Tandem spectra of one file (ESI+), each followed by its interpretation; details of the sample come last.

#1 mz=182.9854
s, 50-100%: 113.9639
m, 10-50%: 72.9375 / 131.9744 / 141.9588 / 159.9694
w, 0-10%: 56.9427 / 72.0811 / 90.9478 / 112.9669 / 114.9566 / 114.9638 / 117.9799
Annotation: Reads as inorganic or metal-containing ion. Estimated probability 0.80. tR 3.1 min.

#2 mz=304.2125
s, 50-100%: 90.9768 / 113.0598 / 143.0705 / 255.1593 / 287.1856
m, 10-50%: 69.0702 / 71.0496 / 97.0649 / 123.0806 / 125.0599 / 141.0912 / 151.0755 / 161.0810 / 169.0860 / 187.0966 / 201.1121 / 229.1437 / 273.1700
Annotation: C15H30NO5+; most likely C15H26O5 as [M+NH4]+. No structure assigned. Estimated probability 0.97. tR 3.4 min.
Peak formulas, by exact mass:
287.1856 C15H27O5+ (NH3 lost)
273.1700 C14H25O5+ (CH5N lost)
255.1593 C14H23O4+ (CH7NO lost)
229.1437 C12H21O4+ (C3H9NO lost)
201.1121 C10H17O4+
187.0966 C9H15O4+
161.0810 C7H13O4+
151.0755 C9H11O2+
143.0705 C7H11O3+
141.0912 C8H13O2+
125.0599 C7H9O2+
123.0806 C8H11O+
113.0598 C6H9O2+
97.0649 C6H9O+
71.0496 C4H7O+
69.0702 C5H9+

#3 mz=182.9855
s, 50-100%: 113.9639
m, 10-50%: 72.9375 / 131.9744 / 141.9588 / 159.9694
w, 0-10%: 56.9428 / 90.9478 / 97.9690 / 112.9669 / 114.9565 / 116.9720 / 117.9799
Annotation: Reads as inorganic or metal-containing ion. Estimated probability 0.80. tR 3.6 min.

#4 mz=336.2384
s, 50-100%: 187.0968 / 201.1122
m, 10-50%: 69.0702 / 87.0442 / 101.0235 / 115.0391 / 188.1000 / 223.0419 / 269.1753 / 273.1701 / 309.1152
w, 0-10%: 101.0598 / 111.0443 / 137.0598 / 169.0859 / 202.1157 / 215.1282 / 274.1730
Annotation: The ion is C16H34NO6+. This scan alone may not settle the call. Some main peaks are unassigned, so the spectrum may be mixed. tR 3.1 min.

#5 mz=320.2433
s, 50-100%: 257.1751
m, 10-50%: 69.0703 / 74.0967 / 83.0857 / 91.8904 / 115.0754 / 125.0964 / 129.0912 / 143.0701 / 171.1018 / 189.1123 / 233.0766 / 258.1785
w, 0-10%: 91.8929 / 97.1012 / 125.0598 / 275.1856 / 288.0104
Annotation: C16H34NO5+; most likely C16H30O5 as [M+NH4]+. No structure assigned. Estimated probability 0.88. tR 3.7 min.
Peak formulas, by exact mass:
275.1856 C14H27O5+ (C2H7N lost)
257.1751 C14H25O4+ (C2H9NO lost)
189.1123 C9H17O4+
171.1018 C9H15O3+
143.0701 C7H11O3+
129.0912 C7H13O2+
125.0964 C8H13O+
125.0598 C7H9O2+
115.0754 C6H11O2+
97.1012 C7H13+
83.0857 C6H11+
69.0703 C5H9+

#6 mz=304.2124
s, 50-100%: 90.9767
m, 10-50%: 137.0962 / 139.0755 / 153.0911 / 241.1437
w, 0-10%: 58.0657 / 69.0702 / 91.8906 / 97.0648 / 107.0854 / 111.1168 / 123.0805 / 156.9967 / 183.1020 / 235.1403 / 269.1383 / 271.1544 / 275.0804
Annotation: Best ion formula, uncertain: C15H30NO5+. Another ion of the same compound would help confirm this. Some main peaks are unassigned, so the spectrum may be mixed. tR 3.0 min.

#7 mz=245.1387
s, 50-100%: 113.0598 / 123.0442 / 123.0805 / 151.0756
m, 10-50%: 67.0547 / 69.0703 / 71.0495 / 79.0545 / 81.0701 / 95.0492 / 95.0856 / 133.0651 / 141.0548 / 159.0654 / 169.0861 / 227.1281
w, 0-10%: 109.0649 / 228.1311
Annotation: C12H21O5+; most likely C12H20O5 as [M+H]+. No structure assigned. Estimated probability 0.87. tR 3.1 min.
Peak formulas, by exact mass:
227.1281 C12H19O4+ (H2O lost)
169.0861 C9H13O3+ (C3H8O2 lost)
159.0654 C7H11O4+ (C5H10O lost)
151.0756 C9H11O2+ (C3H10O3 lost)
141.0548 C7H9O3+
133.0651 C9H9O+
123.0805 C8H11O+
123.0442 C7H7O2+
113.0598 C6H9O2+
109.0649 C7H9O+
95.0856 C7H11+
95.0492 C6H7O+
81.0701 C6H9+
79.0545 C6H7+
71.0495 C4H7O+
69.0703 C5H9+
67.0547 C5H7+

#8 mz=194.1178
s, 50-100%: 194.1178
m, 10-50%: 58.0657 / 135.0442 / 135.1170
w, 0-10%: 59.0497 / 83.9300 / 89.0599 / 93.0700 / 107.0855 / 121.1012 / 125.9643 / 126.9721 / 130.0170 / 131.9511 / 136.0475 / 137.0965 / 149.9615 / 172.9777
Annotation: Best ion formula, uncertain: C11H16NO2+. Estimated probability 0.66. tR 3.6 min.
Peak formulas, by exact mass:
194.1178 precursor
137.0965 C9H13O+ (C2H3NO lost)
135.1170 C10H15+ (CHNO2 lost)
135.0442 C8H7O2+ (C3H9N lost)
121.1012 C9H13+ (C2H3NO2 lost)
107.0855 C8H11+ (C3H5NO2 lost)
93.0700 C7H9+
59.0497 C3H7O+
58.0657 C3H8N+
Candidates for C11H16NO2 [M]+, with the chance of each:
(3-carboxyphenyl)methyl-trimethylazanium, C[N+](C)(C)Cc1cccc(C(=O)O)c1 35%
(4-carboxyphenyl)methyl-trimethylazanium, C[N+](C)(C)Cc1ccc(C(=O)O)cc1 5%
something else 60%

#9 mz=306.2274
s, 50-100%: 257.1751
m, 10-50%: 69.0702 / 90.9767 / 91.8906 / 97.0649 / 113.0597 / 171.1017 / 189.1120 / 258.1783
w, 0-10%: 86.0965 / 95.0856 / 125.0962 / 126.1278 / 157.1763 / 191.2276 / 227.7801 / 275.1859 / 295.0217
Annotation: Small ions: 126.1278 C8H16N+, 97.0649 C6H9O+, 95.0856 C7H11+, 86.0965 C5H12N+, 69.0702 C5H9+. Candidate ion formulas, none certain: C15H32NO5+ (58% of fragment height). tR 3.8 min.

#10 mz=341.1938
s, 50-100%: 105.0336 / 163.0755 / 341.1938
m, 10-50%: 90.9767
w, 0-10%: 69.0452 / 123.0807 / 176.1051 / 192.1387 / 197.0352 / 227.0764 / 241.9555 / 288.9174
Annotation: C16H30NaO6+; most likely C16H30O6 as [M+Na]+. No structure assigned. Another ion of the same compound would help confirm this. Estimated probability 0.89. tR 3.4 min.
Peak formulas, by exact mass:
341.1938 precursor
163.0755 C10H11O2+
105.0336 C7H5O+

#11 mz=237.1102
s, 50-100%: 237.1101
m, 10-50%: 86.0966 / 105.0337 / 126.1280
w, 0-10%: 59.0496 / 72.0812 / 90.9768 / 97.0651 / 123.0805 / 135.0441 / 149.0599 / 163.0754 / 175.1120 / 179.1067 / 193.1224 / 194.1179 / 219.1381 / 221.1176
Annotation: Small ions: 123.0805 C8H11O+, 97.0651 C6H9O+, 86.0966 C5H12N+, 72.0812 C4H10N+, 59.0496 C3H7O+. tR 3.2 min.

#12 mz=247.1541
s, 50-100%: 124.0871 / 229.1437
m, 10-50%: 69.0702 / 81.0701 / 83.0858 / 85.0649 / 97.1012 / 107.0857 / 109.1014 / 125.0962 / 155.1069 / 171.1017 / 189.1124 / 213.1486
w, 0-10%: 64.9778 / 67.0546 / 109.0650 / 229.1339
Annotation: C12H23O5+; most likely C12H22O5 as [M+H]+. No structure assigned. Estimated probability 0.93. tR 3.4 min.
Peak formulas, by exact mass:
229.1437 C12H21O4+ (H2O lost)
189.1124 C9H17O4+ (C3H6O lost)
171.1017 C9H15O3+ (C3H8O2 lost)
155.1069 C9H15O2+ (C3H8O3 lost)
125.0962 C8H13O+
109.1014 C8H13+
109.0650 C7H9O+
107.0857 C8H11+
97.1012 C7H13+
85.0649 C5H9O+
83.0858 C6H11+
81.0701 C6H9+
69.0702 C5H9+
67.0546 C5H7+
Candidates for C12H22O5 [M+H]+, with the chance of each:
9-(3-hydroxypropoxy)-9-oxononanoic acid, O=C(O)CCCCCCCC(=O)OCCCO 45%
9-(2-hydroxypropoxy)-9-oxononanoic acid, CC(O)COC(=O)CCCCCCCC(=O)O 7%
9-(2-methoxyethoxy)-9-oxononanoic acid, COCCOC(=O)CCCCCCCC(=O)O 4%
something else 44%

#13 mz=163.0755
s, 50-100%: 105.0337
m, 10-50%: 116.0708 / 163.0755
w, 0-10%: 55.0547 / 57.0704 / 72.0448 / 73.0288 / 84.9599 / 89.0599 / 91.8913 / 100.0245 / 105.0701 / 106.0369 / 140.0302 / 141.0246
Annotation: The ion is C10H11O2+. This scan alone may not settle the call. Estimated probability 0.95. tR 3.5 min.
Peak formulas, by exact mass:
163.0755 precursor
105.0337 C7H5O+ (C3H6O lost)
Candidates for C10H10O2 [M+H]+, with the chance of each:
Benzoylacetone, CC(=O)CC(=O)c1ccccc1 35%
Allyl benzoate, C=CCOC(=O)c1ccccc1 16%
something else 49%

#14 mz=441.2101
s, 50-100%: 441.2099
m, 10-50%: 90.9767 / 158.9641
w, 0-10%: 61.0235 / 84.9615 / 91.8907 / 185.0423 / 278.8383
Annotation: The ion is C20H34NaO9+. Another ion of the same compound would help confirm this. tR 3.8 min.

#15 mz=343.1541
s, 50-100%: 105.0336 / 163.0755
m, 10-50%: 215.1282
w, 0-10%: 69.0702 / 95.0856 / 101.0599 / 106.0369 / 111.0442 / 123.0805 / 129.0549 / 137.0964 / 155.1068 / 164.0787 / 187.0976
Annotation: Tentatively Di(propylene glycol) dibenzoate, CC(COCC(C)OC(=O)c1ccccc1)OC(=O)c1ccccc1 (C20H22O5, [M+H]+). Likely class: Benzene and substituted derivatives. Estimated probability 0.59. tR 3.6 min.
Peak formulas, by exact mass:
163.0755 C10H11O2+
111.0442 C6H7O2+
105.0336 C7H5O+
101.0599 C5H9O2+
Candidates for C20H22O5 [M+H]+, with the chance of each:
Di(propylene glycol) dibenzoate, CC(COCC(C)OC(=O)c1ccccc1)OC(=O)c1ccccc1 59%
2-(2-benzoyloxypropoxy)propyl benzoate, CC(COC(=O)c1ccccc1)OCC(C)OC(=O)c1ccccc1 11%
3-(3-benzoyloxypropoxy)propyl benzoate, O=C(OCCCOCCCOC(=O)c1ccccc1)c1ccccc1 10%
2-(1-benzoyloxypropan-2-yloxy)propyl benzoate, CC(COC(=O)c1ccccc1)OC(C)COC(=O)c1ccccc1 9%
something else 11%

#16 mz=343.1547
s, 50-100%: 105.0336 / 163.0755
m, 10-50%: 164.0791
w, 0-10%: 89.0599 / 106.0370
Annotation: Tentatively Di(propylene glycol) dibenzoate, CC(COCC(C)OC(=O)c1ccccc1)OC(=O)c1ccccc1 (C20H22O5, [M+H]+). Likely class: Benzene and substituted derivatives. Estimated probability 0.61. tR 3.0 min.
Peak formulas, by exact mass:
163.0755 C10H11O2+
105.0336 C7H5O+
Candidates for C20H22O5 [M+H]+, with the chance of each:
Di(propylene glycol) dibenzoate, CC(COCC(C)OC(=O)c1ccccc1)OC(=O)c1ccccc1 61%
2-(2-benzoyloxypropoxy)propyl benzoate, CC(COC(=O)c1ccccc1)OCC(C)OC(=O)c1ccccc1 11%
3-(3-benzoyloxypropoxy)propyl benzoate, O=C(OCCCOCCCOC(=O)c1ccccc1)c1ccccc1 10%
2-(1-benzoyloxypropan-2-yloxy)propyl benzoate, CC(COC(=O)c1ccccc1)OC(C)COC(=O)c1ccccc1 9%
something else 9%

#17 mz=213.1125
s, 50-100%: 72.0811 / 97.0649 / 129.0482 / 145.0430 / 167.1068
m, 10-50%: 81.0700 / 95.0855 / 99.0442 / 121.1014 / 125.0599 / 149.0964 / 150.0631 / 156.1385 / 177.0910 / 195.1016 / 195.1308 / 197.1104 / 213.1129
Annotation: C11H17O4+; most likely C11H16O4 as [M+H]+. No structure assigned. Estimated probability 0.85. tR 3.1 min.
Peak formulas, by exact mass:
213.1129 precursor
195.1016 C11H15O3+ (H2O lost)
177.0910 C11H13O2+ (2 H2O lost)
167.1068 C10H15O2+ (CH2O2 lost)
149.0964 C10H13O+ (CH2O2 + H2O lost)
125.0599 C7H9O2+ (C4H8O2 lost)
121.1014 C9H13+ (C2H4O4 lost)
99.0442 C5H7O2+
97.0649 C6H9O+
95.0855 C7H11+
81.0700 C6H9+

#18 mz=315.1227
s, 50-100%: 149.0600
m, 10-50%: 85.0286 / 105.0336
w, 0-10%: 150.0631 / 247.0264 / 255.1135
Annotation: Likely Diethylene glycol dibenzoate, O=C(OCCOCCOC(=O)c1ccccc1)c1ccccc1 (C18H18O5, [M+H]+). Estimated probability 0.82. tR 3.5 min.
Peak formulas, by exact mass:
149.0600 C9H9O2+
105.0336 C7H5O+ benzoyl
85.0286 C4H5O2+
Candidates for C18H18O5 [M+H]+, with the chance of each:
Diethylene glycol dibenzoate, O=C(OCCOCCOC(=O)c1ccccc1)c1ccccc1 82%
something else 18%

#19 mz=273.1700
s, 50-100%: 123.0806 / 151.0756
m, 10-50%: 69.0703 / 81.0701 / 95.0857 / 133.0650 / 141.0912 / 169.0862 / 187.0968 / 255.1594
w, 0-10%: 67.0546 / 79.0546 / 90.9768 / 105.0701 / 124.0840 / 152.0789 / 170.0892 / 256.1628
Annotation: The ion is C14H25O5+. Estimated probability 0.99. tR 3.6 min.
Peak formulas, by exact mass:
255.1594 C14H23O4+ (H2O lost)
187.0968 C9H15O4+ (C5H10O lost)
169.0862 C9H13O3+
141.0912 C8H13O2+
133.0650 C9H9O+
123.0806 C8H11O+
105.0701 C8H9+
95.0857 C7H11+
81.0701 C6H9+
79.0546 C6H7+
69.0703 C5H9+

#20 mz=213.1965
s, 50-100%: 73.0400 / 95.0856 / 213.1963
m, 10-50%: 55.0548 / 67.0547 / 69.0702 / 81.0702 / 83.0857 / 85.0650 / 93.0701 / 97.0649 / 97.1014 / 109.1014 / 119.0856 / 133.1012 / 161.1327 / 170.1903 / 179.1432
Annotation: C12H25N2O+; most likely C12H24N2O as [M+H]+. No structure assigned. Estimated probability 0.78. tR 3.7 min.
Peak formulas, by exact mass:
213.1963 precursor
170.1903 C11H24N+ (HNCO lost)
109.1014 C8H13+
97.1014 C7H13+
97.0649 C6H9O+
95.0856 C7H11+
93.0701 C7H9+
85.0650 C5H9O+
83.0857 C6H11+
81.0702 C6H9+
73.0400 C2H5N2O+
69.0702 C5H9+
67.0547 C5H7+
55.0548 C4H7+
Candidates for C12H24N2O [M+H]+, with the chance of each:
C=CCCCCCCCCCNC(N)=O (in silico) 20%
something else 80%

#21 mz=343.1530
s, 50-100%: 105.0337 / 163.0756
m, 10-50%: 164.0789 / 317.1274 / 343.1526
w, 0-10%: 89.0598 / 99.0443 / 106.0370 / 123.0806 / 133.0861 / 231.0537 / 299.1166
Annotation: Tentatively Di(propylene glycol) dibenzoate, CC(COCC(C)OC(=O)c1ccccc1)OC(=O)c1ccccc1 (C20H22O5, [M+H]+). Likely class: Benzene and substituted derivatives. Estimated probability 0.60. tR 3.5 min.
Peak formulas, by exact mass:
343.1526 precursor
163.0756 C10H11O2+
105.0337 C7H5O+
Candidates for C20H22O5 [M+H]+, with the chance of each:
Di(propylene glycol) dibenzoate, CC(COCC(C)OC(=O)c1ccccc1)OC(=O)c1ccccc1 60%
2-(2-benzoyloxypropoxy)propyl benzoate, CC(COC(=O)c1ccccc1)OCC(C)OC(=O)c1ccccc1 11%
3-(3-benzoyloxypropoxy)propyl benzoate, O=C(OCCCOCCCOC(=O)c1ccccc1)c1ccccc1 10%
2-(1-benzoyloxypropan-2-yloxy)propyl benzoate, CC(COC(=O)c1ccccc1)OC(C)COC(=O)c1ccccc1 9%
something else 10%

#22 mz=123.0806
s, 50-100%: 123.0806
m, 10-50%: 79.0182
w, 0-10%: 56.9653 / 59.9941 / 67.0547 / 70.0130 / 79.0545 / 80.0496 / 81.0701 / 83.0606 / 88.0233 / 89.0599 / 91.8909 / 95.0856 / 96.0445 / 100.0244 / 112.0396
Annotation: C8H11O+; most likely C8H10O as [M+H]+. No structure assigned. tR 3.3 min.

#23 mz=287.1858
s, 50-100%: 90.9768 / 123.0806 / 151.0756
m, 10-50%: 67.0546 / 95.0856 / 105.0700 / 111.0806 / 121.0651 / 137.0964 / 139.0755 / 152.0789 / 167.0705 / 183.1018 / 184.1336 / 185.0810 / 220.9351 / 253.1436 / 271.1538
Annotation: Best ion formula, uncertain: C15H27O5+. Estimated probability 0.63. tR 3.4 min.
Peak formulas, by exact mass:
271.1538 C14H23O5+ (CH4 lost)
253.1436 C14H21O4+ (CH6O lost)
185.0810 C9H13O4+
183.1018 C10H15O3+
151.0756 C9H11O2+
139.0755 C8H11O2+
137.0964 C9H13O+
123.0806 C8H11O+
121.0651 C8H9O+
111.0806 C7H11O+
105.0700 C8H9+
95.0856 C7H11+
67.0546 C5H7+

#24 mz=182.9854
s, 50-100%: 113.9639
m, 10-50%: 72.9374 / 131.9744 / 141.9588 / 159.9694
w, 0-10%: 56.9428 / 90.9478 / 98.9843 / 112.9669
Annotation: Reads as inorganic or metal-containing ion. Estimated probability 0.80. tR 3.0 min.

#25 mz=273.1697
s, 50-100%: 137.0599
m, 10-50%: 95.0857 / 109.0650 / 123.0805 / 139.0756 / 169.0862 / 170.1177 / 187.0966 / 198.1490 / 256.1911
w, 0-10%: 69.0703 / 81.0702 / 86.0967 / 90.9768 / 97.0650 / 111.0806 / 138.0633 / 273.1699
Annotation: C14H25O5+; most likely C14H24O5 as [M+H]+. No structure assigned. Estimated probability 0.78. tR 3.1 min.
Peak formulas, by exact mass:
273.1699 precursor
187.0966 C9H15O4+ (C5H10O lost)
169.0862 C9H13O3+
139.0756 C8H11O2+
137.0599 C8H9O2+
123.0805 C8H11O+
111.0806 C7H11O+
109.0650 C7H9O+
97.0650 C6H9O+
95.0857 C7H11+
81.0702 C6H9+
69.0703 C5H9+

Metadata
Organism: Mus musculus
MS platform: Q Exactive
Run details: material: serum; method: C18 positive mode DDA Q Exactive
Dataset: Maternal Infant Mouse Antibiotics
MassIVE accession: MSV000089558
